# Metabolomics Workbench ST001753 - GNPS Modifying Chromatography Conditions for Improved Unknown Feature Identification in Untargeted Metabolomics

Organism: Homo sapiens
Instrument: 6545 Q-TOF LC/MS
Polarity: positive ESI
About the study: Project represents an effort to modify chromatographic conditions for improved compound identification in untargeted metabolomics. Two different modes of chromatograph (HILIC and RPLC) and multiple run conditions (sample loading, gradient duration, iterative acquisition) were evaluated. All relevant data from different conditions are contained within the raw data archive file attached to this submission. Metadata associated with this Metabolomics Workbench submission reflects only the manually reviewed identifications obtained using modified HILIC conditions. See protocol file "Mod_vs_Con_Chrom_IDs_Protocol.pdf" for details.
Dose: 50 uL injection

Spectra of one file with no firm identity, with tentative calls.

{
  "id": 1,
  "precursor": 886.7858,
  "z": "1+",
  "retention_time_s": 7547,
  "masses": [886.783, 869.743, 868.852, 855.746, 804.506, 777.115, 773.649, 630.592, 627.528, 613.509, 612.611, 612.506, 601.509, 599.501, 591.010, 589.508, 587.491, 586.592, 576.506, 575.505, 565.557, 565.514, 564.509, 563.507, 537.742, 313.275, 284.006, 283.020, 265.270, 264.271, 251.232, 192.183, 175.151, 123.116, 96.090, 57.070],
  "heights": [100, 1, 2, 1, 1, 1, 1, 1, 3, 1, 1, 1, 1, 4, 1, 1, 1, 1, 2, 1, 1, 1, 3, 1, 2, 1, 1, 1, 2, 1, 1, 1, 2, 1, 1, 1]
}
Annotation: Ion formula C56H104NO6+; adduct and structure open.

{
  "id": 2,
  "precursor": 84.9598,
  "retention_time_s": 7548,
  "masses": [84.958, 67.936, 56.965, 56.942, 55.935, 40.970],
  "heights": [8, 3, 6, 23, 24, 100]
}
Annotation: Likely inorganic or metal-containing ion. Estimated probability 0.80.

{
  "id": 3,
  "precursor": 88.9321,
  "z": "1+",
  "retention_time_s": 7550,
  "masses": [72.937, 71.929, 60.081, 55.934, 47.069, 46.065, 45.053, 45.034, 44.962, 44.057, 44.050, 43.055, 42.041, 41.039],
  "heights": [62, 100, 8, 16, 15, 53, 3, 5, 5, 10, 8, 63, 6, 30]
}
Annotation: Likely iron adduct ion: FeHO2+. Estimated probability 0.97.

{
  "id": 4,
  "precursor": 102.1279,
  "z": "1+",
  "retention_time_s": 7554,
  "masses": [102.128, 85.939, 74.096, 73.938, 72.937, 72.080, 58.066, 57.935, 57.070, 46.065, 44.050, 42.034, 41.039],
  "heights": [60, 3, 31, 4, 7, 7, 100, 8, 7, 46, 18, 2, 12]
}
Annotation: [M+H]+ of C6H15N, probably Triethylamine, CCN(CC)CC. Class: Organonitrogen compounds. Estimated probability 0.80.
Chance of each structure for C6H15N [M+H]+: Triethylamine, CCN(CC)CC: 0.80 | other: 0.20

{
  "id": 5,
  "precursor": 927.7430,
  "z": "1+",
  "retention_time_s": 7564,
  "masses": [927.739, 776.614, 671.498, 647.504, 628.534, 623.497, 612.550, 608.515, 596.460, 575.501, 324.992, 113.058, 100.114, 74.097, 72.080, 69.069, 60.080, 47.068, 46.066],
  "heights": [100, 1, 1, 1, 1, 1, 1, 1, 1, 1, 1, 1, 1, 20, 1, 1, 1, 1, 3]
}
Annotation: Fragments with one fitting formula: 74.097 C4H12N+, 46.066 C2H8N+.

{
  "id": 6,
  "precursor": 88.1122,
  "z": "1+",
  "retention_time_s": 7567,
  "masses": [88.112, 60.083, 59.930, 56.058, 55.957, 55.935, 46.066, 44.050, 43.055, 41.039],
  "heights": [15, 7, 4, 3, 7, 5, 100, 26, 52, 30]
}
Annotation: Ion formula probably C5H14N+. This spectrum alone may not be enough to confirm it. Estimated probability 0.75.
Chance of each structure for C5H13N [M+H]+: N-ethylpropan-1-amine, CCCNCC: 0.10 | N,N-dimethylpropan-1-amine, CCCN(C)C: 0.05 | N-ethylpropan-2-amine, CCNC(C)C: 0.03 | other: 0.82

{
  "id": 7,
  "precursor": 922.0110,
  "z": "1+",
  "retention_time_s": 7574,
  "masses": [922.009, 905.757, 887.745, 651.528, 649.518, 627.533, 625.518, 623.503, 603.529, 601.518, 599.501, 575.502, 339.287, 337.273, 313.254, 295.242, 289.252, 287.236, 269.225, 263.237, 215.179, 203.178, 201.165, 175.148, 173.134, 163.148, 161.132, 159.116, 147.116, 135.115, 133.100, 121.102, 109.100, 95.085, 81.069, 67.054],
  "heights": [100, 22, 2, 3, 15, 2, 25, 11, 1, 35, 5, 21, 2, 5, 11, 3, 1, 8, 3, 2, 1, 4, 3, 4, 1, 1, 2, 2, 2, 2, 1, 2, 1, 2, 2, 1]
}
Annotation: Fragments with one fitting formula: 161.132 C12H17+, 147.116 C11H15+, 95.085 C7H11+.

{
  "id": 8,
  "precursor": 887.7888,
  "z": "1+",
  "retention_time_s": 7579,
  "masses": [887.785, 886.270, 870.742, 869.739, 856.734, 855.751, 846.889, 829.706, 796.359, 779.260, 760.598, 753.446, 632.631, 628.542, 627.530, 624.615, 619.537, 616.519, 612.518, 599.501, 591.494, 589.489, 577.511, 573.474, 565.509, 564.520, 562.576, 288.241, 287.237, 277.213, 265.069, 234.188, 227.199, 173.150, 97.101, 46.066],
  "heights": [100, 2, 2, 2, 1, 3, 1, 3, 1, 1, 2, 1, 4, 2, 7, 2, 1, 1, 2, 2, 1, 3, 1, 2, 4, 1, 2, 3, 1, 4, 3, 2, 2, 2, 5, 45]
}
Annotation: Ion formula probably C56H104NO6+. What was isolated is the M+1 isotope of that ion. Estimated probability 0.72.

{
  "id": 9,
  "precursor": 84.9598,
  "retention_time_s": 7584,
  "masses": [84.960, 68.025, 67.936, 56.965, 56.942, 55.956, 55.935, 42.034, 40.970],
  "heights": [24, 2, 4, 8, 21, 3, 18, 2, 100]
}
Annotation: Likely inorganic or metal-containing ion. Estimated probability 0.80.

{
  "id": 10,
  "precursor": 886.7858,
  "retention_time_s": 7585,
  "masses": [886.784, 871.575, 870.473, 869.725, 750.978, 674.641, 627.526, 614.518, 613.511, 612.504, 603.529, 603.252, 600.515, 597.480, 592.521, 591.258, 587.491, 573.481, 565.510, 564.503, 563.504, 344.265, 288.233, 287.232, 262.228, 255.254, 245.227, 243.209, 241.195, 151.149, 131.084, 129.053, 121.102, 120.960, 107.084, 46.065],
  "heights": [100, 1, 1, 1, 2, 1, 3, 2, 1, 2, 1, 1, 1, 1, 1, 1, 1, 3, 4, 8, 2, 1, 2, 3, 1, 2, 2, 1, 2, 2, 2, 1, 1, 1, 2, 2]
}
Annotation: Ion formula probably C56H104NO6+.

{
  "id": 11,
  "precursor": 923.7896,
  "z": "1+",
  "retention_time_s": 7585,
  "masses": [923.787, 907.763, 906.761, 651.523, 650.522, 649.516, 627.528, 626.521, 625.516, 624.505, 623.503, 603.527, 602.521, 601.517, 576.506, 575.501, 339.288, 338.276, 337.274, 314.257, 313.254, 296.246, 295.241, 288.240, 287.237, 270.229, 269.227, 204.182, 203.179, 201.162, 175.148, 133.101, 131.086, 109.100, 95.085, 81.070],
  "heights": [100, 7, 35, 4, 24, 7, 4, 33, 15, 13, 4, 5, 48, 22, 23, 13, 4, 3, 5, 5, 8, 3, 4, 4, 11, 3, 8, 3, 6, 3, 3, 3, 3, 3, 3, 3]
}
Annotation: Losses from the precursor: NH3 to 906.761. Fragments with one fitting formula: 133.101 C10H13+, 131.086 C10H11+, 109.100 C8H13+, 95.085 C7H11+, 81.070 C6H9+.

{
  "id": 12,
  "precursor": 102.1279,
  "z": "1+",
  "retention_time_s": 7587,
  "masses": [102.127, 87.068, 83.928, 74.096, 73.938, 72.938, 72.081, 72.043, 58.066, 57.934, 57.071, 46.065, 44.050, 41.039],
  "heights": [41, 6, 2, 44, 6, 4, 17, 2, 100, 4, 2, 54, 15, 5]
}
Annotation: [M+H]+ of C6H15N, probably Triethylamine, CCN(CC)CC. Class: Organonitrogen compounds. Estimated probability 0.80.
Chance of each structure for C6H15N [M+H]+: Triethylamine, CCN(CC)CC: 0.80 | other: 0.20

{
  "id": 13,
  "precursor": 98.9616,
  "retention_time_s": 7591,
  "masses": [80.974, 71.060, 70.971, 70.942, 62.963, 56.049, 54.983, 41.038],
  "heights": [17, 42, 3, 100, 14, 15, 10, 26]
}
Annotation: Likely inorganic or metal-containing ion. Estimated probability 0.80.

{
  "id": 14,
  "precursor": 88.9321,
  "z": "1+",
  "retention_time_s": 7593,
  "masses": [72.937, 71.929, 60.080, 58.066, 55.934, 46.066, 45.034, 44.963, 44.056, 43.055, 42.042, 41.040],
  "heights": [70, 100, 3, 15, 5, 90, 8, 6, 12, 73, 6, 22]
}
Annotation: Likely iron adduct ion: FeHO2+. Estimated probability 0.97.

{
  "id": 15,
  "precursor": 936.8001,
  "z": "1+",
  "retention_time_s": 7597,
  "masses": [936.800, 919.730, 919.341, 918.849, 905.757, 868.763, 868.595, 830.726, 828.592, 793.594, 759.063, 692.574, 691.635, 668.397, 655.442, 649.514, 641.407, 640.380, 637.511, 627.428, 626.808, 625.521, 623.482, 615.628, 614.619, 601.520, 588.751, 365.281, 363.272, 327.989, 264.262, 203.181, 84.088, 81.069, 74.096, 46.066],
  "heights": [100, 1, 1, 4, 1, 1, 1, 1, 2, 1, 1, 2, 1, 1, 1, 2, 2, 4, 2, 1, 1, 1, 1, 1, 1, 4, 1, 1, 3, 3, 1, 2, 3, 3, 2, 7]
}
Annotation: Ion formula probably C60H106NO6+.
